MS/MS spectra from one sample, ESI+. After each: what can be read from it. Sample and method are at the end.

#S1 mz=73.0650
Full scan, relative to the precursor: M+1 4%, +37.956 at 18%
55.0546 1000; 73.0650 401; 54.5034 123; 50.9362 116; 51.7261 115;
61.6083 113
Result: Ion formula C4H9O+; adduct and structure open. It comes off at 3.1 min. Energy setting: 35.
Ranked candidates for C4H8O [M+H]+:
2-methylpropanal, CC(C)C=O: 0.14
Butanone, CCC(C)=O: 0.07
Butanal, CCCC=O: 0.04
something else: 0.75

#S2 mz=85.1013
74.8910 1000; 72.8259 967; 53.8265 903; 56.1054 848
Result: Best ion formula, uncertain: C6H13+. This scan alone may not settle the call. Much of the strong signal is not assigned to this ion. The spectrum may be mixed. It comes off at 3.1 min. Energy setting: 35.

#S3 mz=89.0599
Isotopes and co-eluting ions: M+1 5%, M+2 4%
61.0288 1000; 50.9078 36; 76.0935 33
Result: C4H9O2+; most likely C4H8O2 as [M+H]+. No structure assigned. It comes off at 3.1 min. Energy setting: 35.
Ranked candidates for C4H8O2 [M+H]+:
Ethyl acetate, CCOC(C)=O: 0.30
Isopropyl formate, CC(C)OC=O: 0.08
something else: 0.62

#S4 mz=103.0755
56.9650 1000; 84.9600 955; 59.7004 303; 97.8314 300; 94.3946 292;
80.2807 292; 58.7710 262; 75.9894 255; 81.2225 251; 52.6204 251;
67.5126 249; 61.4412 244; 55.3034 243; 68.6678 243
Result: C5H11O2+; most likely C5H10O2 as [M+H]+. No structure assigned. Much of the strong signal is not assigned to this ion. The spectrum may be mixed. It comes off at 3.1 min. Energy setting: 35.

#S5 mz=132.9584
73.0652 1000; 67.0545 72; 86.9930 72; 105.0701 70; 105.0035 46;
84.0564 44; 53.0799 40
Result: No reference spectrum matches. No formula scored well. The spectrum may be mixed. It comes off at 3.1 min. Energy setting: 35.

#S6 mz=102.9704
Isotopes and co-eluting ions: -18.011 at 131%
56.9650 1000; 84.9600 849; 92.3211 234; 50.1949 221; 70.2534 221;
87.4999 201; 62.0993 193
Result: Likely inorganic or metal-containing ion. It comes off at 3.2 min. Energy setting: 35.

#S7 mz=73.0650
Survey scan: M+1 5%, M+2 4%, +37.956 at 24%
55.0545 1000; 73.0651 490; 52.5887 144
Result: Ion formula C4H9O+; adduct and structure open. This scan alone may not settle the call. It comes off at 3.2 min. Energy setting: 35.
Ranked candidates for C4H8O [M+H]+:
2-methylpropanal, CC(C)C=O: 0.13
Butanone, CCC(C)=O: 0.06
Butanal, CCCC=O: 0.03
something else: 0.78

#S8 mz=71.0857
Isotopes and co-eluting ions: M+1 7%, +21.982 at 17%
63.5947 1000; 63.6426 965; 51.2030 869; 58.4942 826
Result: Ion formula C5H11+; adduct and structure open. May be an in-source fragment. Much of the strong signal is not assigned to this ion. It comes off at 3.2 min. Energy setting: 35.

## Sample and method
Sample origin: Vibrio cholerae
Instrument: Thermo Fusion Orbitrap
Study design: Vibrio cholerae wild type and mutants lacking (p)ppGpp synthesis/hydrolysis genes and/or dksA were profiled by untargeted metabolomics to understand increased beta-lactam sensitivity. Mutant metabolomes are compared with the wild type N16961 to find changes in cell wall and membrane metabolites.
Material: bacterial cells
Strain: N16961 background
Method: rp pos
Sample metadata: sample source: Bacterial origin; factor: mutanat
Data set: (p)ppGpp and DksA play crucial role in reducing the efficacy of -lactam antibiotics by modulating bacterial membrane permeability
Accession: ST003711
